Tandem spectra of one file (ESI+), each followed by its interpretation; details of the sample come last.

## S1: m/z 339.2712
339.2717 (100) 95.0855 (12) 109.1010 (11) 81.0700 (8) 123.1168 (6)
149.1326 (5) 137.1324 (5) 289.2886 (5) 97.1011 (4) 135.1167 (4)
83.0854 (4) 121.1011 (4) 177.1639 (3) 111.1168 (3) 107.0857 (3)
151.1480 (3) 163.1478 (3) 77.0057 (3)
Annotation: Tentative formulas, best first: C21H39OS+ (score 0.89, explains 100%). Under C21H39OS+: peaks explained: 289.2886 C21H37+, 177.1639 C13H21+, 163.1478 C12H19+, 151.1480 C11H19+, 149.1326 C11H17+, 137.1324 C10H17+, 135.1167 C10H15+, 123.1168 C9H15+, 121.1011 C9H13+, 111.1168 C8H15+, 109.1010 C8H13+, 107.0857 C8H11+, 97.1011 C7H13+, 95.0855 C7H11+, 83.0854 C6H11+, 81.0700 C6H9+, 77.0057 C2H5OS+. Observed at 391 s.

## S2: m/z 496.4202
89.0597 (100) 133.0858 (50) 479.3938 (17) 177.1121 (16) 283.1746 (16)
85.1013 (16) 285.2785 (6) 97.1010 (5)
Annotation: [M+NH4]+ of C26H54O7; a weak lead is 3,6,9,12,15,18-Hexaoxadotriacontan-1-ol, CCCCCCCCCCCCCCOCCOCCOCCOCCOCCOCCO or something close to it. Likely class: Organooxygen compounds. Observed at 385 s.
Annotated peaks: 85.1013 = C6H13+ | 97.1010 = C7H13+ | 283.1746 = C12H27O7+ | 479.3938 = C26H55O7+ (NH3 lost)
Ranked candidates for C26H54O7 [M+NH4]+: 59% 3,6,9,12,15,18-Hexaoxadotriacontan-1-ol, CCCCCCCCCCCCCCOCCOCCOCCOCCOCCOCCO | 41% none of these

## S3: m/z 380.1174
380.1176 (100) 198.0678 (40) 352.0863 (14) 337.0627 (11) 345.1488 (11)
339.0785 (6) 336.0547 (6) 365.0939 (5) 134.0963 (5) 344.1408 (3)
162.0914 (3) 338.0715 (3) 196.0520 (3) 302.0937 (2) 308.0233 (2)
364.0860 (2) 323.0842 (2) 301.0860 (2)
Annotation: Precursor loses C2H4 to 352.0863. Tentative formulas, best first: C20H24Cl2NO2+ (score 0.70, explains 100%). Top candidate: [M+H]+ of C20H23Cl2NO2. Under C20H24Cl2NO2+: assigned ions: 364.0860 C19H20Cl2NO2+, 352.0863 C18H20Cl2NO2+, 344.1408 C20H23ClNO2+, 338.0715 C17H18Cl2NO2+, 336.0547 C17H16Cl2NO2+, 308.0233 C15H12Cl2NO2+, 302.0937 C17H17ClNO2+, 198.0678 C10H13ClNO+, 196.0520 C10H11ClNO+, 162.0914 C10H12NO+, 134.0963 C9H12N+. Observed at 391 s.

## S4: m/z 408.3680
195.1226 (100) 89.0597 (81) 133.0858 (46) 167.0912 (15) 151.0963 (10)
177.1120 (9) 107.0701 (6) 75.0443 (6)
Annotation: [M+NH4]+ of C22H46O5; a weak lead is 2-[2-[2-(2-tetradecoxyethoxy)ethoxy]ethoxy]ethanol, CCCCCCCCCCCCCCOCCOCCOCCOCCO or something close to it. Likely class: Organooxygen compounds. Observed at 383 s.
Annotated peaks: 75.0443 = C3H7O2+ | 107.0701 = C4H11O3+ | 151.0963 = C6H15O4+ | 167.0912 = C6H15O5+ | 195.1226 = C8H19O5+
Ranked candidates for C22H46O5 [M+NH4]+: 63% 2-[2-[2-(2-tetradecoxyethoxy)ethoxy]ethoxy]ethanol, CCCCCCCCCCCCCCOCCOCCOCCOCCO | 37% none of these

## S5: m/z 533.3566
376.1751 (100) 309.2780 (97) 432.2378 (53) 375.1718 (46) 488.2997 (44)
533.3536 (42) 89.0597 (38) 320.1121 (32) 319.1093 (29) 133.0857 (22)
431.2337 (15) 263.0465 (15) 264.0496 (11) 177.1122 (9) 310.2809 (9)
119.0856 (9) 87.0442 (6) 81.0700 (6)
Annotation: Precursor loses C2H7N to 488.2997. Low-mass fragments fit 133.0857 C6H13O3+, 119.0856 C9H11+, 89.0597 C4H9O2+, 87.0442 C4H7O2+, 81.0700 C6H9+. Commonly read as 133.0857 (polyethylene glycol unit), 89.0597 (polyethylene glycol unit), though other structures fit. Tentative formulas, best first: C30H49N2O6+ (score 0.39, explains 76%). Observed at 392 s.

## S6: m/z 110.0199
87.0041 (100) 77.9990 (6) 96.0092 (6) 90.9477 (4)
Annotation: Likely magnesium adduct ion: MgC2H4N3O+. A better scan would help confirm this. Observed at 390 s.

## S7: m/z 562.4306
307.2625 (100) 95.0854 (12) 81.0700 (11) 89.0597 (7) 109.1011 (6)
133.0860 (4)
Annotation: [M+NH4]+ of C30H56O8; a weak lead is CCCCCC=CCC=CCCCCCCCC(=O)OCCOCCOCCOCCOCCOCCO or something close to it. Likely class: Fatty Acyls. Observed at 384 s.
Annotated peaks: 81.0700 = C6H9+ | 95.0854 = C7H11+ | 109.1011 = C8H13+ | 307.2625 = C20H35O2+
Ranked candidates for C30H56O8 [M+NH4]+: 65% CCCCCC=CCC=CCCCCCCCC(=O)OCCOCCOCCOCCOCCOCCO | 35% none of these

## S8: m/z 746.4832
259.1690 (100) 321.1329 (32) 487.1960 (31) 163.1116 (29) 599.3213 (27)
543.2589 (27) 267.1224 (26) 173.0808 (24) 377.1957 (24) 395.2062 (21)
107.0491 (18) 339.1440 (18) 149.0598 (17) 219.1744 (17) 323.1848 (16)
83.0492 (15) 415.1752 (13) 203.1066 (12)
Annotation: Likely formula C42H64O10 ([M+NH4]+, ion C42H68NO10+). Likely class: Benzene and substituted derivatives. Observed at 384 s.
Annotated peaks: 83.0492 = C5H7O+ | 107.0491 = C7H7O+ | 149.0598 = C9H9O2+ | 163.1116 = C11H15O+ | 173.0808 = C8H13O4+ | 203.1066 = C13H15O2+ | 219.1744 = C15H23O+ | 259.1690 = C17H23O2+ | 267.1224 = C14H19O5+ | 321.1329 = C17H21O6+ | 323.1848 = C18H27O5+ | 339.1440 = C17H23O7+ | 377.1957 = C21H29O6+ | 395.2062 = C21H31O7+ | 415.1752 = C23H27O7+
Ranked candidates for C42H64O10 [M+NH4]+: 6% CC(C)(C)c1cc(CCC(=O)OCC(CO)(COC(=O)CCO)COC(=O)CCc2cc(C(C)(C)C)c(O)c(C(C)(C)C)c2)cc(C(C)(C)C)c1O (in silico) | 6% CC(C)(C)c1cc(CCC(=O)OCC(CO)(COCCC(=O)O)COC(=O)CCc2cc(C(C)(C)C)c(O)c(C(C)(C)C)c2)cc(C(C)(C)C)c1O (in silico) | 88% none of these

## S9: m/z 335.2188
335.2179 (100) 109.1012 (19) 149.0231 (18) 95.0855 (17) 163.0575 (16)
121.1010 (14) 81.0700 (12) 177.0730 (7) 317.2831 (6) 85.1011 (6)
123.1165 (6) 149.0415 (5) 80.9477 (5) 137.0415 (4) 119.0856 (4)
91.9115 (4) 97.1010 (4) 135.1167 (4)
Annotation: Likely formula C18H32O4 ([M+Na]+, ion C18H32NaO4+). Observed at 394 s.
Annotated peaks: 81.0700 = C6H9+ | 85.1011 = C6H13+ | 95.0855 = C7H11+ | 97.1010 = C7H13+ | 109.1012 = C8H13+ | 119.0856 = C9H11+ | 121.1010 = C9H13+ | 123.1165 = C9H15+ | 135.1167 = C10H15+ | 335.2179 = C18H32NaO4+ precursor

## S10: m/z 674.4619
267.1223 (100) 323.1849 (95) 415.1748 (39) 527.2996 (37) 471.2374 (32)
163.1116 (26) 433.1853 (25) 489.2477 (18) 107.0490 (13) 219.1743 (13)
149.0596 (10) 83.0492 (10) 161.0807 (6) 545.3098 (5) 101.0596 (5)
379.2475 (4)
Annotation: [M+NH4]+ of C39H60O8, probably CC(C)(C)c1cc(CCC(=O)OCC(CO)(CO)COC(=O)CCc2cc(C(C)(C)C)c(O)c(C(C)(C)C)c2)cc(C(C)(C)C)c1O. Likely class: Benzene and substituted derivatives. Observed at 387 s.
Annotated peaks: 83.0492 = C5H7O+ | 101.0596 = C5H9O2+ | 107.0490 = C7H7O+ hydroxybenzyl | 149.0596 = C9H9O2+ | 161.0807 = C7H13O4+ | 163.1116 = C11H15O+ | 219.1743 = C15H23O+ | 267.1223 = C14H19O5+ | 323.1849 = C18H27O5+ | 379.2475 = C22H35O5+ | 433.1853 = C23H29O8+ | 489.2477 = C27H37O8+ | 545.3098 = C31H45O8+
Ranked candidates for C39H60O8 [M+NH4]+: 77% CC(C)(C)c1cc(CCC(=O)OCC(CO)(CO)COC(=O)CCc2cc(C(C)(C)C)c(O)c(C(C)(C)C)c2)cc(C(C)(C)C)c1O | 23% none of these

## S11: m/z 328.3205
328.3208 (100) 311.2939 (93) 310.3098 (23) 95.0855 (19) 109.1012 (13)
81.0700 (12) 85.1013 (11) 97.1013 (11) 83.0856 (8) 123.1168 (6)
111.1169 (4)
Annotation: Likely NAE 18:0, CCCCCCCCCCCCCCCCCC(=O)NCCO or a close isomer (C20H41NO2, [M+H]+). Likely class: Organonitrogen compounds. Observed at 389 s.
Annotated peaks: 81.0700 = C6H9+ | 83.0856 = C6H11+ | 85.1013 = C6H13+ | 95.0855 = C7H11+ | 97.1013 = C7H13+ | 109.1012 = C8H13+ | 111.1169 = C8H15+ | 123.1168 = C9H15+ | 310.3098 = C20H40NO+ (H2O lost) | 311.2939 = C20H39O2+ (NH3 lost) | 328.3208 = C20H42NO2+ precursor
Ranked candidates for C20H41NO2 [M+H]+: 82% NAE 18:0, CCCCCCCCCCCCCCCCCC(=O)NCCO | 18% none of these

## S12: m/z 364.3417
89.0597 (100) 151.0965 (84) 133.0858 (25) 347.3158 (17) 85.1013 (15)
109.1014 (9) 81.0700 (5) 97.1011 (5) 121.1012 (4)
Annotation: [M+NH4]+ of C20H42O4; a weak lead is 2-[2-(2-tetradecoxyethoxy)ethoxy]ethanol, CCCCCCCCCCCCCCOCCOCCOCCO or something close to it. Likely class: Organooxygen compounds. Observed at 389 s.
Annotated peaks: 81.0700 = C6H9+ | 85.1013 = C6H13+ | 97.1011 = C7H13+ | 109.1014 = C8H13+ | 121.1012 = C9H13+ | 151.0965 = C6H15O4+ | 347.3158 = C20H43O4+ (NH3 lost)
Ranked candidates for C20H42O4 [M+NH4]+: 61% 2-[2-(2-tetradecoxyethoxy)ethoxy]ethanol, CCCCCCCCCCCCCCOCCOCCOCCO | 39% none of these

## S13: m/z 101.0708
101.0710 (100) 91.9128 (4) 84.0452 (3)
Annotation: The ion is C4H9N2O+. A better scan would help confirm this. Observed at 394 s.

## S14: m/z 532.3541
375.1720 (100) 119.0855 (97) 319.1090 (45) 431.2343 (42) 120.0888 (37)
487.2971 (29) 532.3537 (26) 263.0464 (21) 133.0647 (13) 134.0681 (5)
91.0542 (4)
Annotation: Precursor loses C2H7N to 487.2971. Low-mass fragments fit 119.0855 C9H11+. Observed at 386 s.

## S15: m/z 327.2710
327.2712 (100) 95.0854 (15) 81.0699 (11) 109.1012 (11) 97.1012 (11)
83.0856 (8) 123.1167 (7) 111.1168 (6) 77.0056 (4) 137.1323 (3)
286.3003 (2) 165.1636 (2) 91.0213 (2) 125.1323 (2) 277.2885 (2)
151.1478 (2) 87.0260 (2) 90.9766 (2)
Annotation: Best ion formula, uncertain: C20H39OS+. Observed at 396 s.
Annotated peaks: 77.0056 = C2H5OS+ | 81.0699 = C6H9+ | 83.0856 = C6H11+ | 87.0260 = C4H7S+ | 91.0213 = C3H7OS+ | 95.0854 = C7H11+ | 97.1012 = C7H13+ | 109.1012 = C8H13+ | 111.1168 = C8H15+ | 123.1167 = C9H15+ | 125.1323 = C9H17+ | 137.1323 = C10H17+ | 151.1478 = C11H19+ | 165.1636 = C12H21+ | 277.2885 = C20H37+ (H2OS lost) | 327.2712 = C20H39OS+ precursor

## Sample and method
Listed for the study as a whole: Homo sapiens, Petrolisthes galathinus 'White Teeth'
Mass spectrometer: Q Exactive
Extract: methanol-water (1:1)
Method: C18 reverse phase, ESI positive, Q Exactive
Project: phase2 1000 teeth
Repository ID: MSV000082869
